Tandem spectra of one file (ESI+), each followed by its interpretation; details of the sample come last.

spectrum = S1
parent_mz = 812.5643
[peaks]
552.5330,999 "C35H70NO3+";
553.5388,251;
326.3037,124 "C20H40NO2+";
534.5209,65 "C35H68NO2+";
554.5455,54;
145.0612,40;
535.5290,39;
308.2935,22;
327.3100,21;
102.0508,18;
284.2949,18;
149.0571,18;
598.3497,16;
536.5103,16;
647.7992,15;
516.5173,15;
646.4959,15;
286.2675,14;
645.3892,14;
460.7018,14;
193.0448,14;
266.0573,14;
542.7787,14;
550.5194,14;
578.5971,14;
561.9774,13;
222.0859,13;
211.9742,13
END
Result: C41H83NO12P+; most likely C41H82NO12P as [M+H]+. No structure assigned. Confidence 0.82. Eluted at 8.1 min.

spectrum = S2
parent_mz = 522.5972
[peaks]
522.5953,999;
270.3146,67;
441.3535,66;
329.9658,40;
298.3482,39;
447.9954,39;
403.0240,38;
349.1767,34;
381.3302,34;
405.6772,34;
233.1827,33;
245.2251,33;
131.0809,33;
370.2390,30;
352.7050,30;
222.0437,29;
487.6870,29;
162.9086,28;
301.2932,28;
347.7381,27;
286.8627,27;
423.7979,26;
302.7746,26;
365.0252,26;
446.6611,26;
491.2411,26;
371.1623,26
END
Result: Tentative composition C36H76N+. Eluted at 8.3 min.

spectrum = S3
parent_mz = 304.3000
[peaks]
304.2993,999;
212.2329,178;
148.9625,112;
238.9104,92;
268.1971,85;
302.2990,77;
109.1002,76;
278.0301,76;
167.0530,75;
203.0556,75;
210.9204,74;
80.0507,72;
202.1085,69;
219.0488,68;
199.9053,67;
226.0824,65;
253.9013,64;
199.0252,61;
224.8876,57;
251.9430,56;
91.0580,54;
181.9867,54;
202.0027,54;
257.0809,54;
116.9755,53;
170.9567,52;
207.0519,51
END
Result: Tentative composition C21H38N+. The call may need more than this one scan. Eluted at 9.9 min.

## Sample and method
Mass spectrometer: impact
Sample metadata: run type: blank; method: C18 RP-UHPLC, Bruker Maxis Impact, positive ESI
Title: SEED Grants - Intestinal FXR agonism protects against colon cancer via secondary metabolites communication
